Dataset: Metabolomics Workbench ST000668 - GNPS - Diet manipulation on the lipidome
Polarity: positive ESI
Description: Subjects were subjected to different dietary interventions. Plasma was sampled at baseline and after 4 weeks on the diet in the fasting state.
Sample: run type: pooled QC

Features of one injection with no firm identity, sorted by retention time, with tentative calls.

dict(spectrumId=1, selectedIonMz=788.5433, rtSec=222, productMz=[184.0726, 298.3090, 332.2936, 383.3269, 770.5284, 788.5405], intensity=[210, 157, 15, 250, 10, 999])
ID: Tentative composition C42H79NO10P+. (p = 0.62)

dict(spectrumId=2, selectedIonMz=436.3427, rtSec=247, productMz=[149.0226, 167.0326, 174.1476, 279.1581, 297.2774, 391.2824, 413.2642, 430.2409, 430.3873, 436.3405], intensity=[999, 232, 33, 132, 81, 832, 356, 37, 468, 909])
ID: Ion C26H46NO4+, likely [M+NH4]+ of C26H42O4; structure open. Class: Benzene and substituted derivatives. A better scan would help confirm this. (p = 0.82)

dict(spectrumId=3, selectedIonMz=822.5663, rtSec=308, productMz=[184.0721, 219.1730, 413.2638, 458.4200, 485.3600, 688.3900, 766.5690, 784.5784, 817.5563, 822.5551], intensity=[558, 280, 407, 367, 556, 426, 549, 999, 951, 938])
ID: Tentative composition C46H81NO9P+. A better scan would help confirm this.

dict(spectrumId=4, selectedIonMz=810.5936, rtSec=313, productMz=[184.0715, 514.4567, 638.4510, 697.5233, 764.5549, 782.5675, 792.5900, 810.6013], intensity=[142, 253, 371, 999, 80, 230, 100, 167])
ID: Tentative composition C46H85NO8P+. A better scan would help confirm this.

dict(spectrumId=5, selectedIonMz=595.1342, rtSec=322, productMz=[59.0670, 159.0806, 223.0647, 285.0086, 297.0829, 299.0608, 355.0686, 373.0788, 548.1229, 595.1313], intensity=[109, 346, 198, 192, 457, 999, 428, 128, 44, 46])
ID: Reads as siloxane background ion. (p = 0.95)

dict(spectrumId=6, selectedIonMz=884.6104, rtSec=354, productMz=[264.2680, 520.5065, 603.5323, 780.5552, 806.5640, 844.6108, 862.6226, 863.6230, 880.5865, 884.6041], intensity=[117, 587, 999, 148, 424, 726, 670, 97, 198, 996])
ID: Tentative composition C46H87NNaO13+. (p = 0.61)

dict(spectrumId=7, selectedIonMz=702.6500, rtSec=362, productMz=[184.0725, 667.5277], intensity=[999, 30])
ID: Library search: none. Ranked ion formulas (unconfirmed): C42H89NO4P+, score 0.17.

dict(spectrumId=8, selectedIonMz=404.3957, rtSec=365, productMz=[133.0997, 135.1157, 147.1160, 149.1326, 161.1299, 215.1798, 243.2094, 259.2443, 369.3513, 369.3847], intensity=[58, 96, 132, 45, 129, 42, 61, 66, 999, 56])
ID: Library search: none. No formula scored well. Fragments with one fitting formula: 147.1160 C11H15+, 135.1157 C10H15+.

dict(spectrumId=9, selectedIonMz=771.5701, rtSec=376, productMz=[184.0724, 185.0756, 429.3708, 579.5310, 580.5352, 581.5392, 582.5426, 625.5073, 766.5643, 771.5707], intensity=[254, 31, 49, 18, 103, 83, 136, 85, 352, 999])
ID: Tentative composition C43H81NO8P+. What was isolated is the M+1 isotope of that ion. (p = 0.69)

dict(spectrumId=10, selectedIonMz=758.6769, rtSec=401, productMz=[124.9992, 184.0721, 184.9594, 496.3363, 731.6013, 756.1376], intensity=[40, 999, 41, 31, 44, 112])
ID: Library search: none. Ranked ion formulas (unconfirmed): C45H93NO5P+, score 0.29.

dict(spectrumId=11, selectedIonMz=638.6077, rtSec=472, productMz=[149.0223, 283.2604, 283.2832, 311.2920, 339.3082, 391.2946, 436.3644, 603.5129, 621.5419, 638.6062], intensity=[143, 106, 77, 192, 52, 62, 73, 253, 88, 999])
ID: Tentative composition C40H80NO4+. A better scan would help confirm this.

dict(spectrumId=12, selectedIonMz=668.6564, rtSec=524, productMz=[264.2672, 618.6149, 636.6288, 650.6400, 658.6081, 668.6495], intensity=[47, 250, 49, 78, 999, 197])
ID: The ion is C42H86NO4+. Some main peaks are unassigned, so the spectrum may be mixed.

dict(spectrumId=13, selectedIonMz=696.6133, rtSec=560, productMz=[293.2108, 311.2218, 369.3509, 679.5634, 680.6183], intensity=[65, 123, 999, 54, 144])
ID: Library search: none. Ranked ion formulas (unconfirmed): C42H82NO6+, score 0.73. If right, neutral C42H78O6, [M+NH4]+.

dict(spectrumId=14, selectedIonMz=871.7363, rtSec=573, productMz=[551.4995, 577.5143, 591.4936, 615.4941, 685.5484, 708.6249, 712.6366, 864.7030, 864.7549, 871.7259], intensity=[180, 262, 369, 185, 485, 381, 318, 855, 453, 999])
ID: Tentative composition C55H99O7+. This ion alone may not settle the call.

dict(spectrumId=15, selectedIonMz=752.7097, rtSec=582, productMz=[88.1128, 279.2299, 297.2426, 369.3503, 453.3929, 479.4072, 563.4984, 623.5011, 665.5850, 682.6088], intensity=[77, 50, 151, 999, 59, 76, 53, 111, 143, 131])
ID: Tentative composition C47H94NO5+.

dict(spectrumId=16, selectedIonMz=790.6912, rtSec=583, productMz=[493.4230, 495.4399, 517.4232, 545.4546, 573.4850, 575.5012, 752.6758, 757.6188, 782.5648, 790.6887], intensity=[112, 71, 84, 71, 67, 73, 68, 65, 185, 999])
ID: The ion is C49H92NO6+. Class: Glycerolipids. (p = 1.00)

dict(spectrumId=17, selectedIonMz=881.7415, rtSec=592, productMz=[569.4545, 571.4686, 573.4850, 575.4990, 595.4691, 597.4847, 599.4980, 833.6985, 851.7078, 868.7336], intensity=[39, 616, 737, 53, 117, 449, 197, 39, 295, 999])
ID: Tentative composition C56H98NO6+. What was isolated is the M+1 isotope of that ion. (p = 0.67)

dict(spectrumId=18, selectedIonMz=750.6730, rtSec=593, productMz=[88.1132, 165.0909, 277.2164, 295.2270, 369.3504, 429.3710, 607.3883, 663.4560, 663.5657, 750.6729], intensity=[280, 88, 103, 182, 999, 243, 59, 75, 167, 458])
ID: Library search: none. Ranked ion formulas (unconfirmed): C50H88NO3+, score 0.50.

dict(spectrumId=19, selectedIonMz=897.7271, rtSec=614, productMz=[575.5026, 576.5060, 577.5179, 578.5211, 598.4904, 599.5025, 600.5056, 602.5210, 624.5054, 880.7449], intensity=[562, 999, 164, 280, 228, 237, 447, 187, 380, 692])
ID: The ion is C55H102KO6+. This ion alone may not settle the call.

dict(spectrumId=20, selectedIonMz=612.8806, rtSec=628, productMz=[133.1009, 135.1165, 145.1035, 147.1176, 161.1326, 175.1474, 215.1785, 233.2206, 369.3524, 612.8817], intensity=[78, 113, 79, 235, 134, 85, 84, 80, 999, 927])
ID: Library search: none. No formula scored well. Fragments with one fitting formula: 161.1326 C12H17+, 135.1165 C10H15+, 133.1009 C10H13+.

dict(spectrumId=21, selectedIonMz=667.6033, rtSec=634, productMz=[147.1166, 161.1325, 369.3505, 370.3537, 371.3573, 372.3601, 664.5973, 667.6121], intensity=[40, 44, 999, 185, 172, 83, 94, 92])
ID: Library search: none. Ranked ion formulas (unconfirmed): C45H79O3+, score 0.26.

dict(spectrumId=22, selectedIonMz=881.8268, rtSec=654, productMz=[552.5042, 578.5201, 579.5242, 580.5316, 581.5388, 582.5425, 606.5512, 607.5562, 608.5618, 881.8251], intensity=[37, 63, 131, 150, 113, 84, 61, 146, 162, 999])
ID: Tentative composition C54H109N2O6+. This ion alone may not settle the call.

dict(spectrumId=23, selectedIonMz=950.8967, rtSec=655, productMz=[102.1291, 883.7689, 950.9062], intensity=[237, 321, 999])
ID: Tentative composition C60H118NO6+. What was isolated is the M+2 isotope of that ion.

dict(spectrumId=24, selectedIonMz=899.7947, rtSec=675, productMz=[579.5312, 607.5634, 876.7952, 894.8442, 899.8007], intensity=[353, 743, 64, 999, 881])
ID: Tentative composition C56H108NaO6+. Class: Glycerolipids. (p = 0.84)

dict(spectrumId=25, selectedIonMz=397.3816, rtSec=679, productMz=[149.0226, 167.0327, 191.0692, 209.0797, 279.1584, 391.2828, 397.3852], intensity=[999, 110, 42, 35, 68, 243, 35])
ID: Tentative composition C29H49+. A better scan would help confirm this. Some main peaks are unassigned, so the spectrum may be mixed.
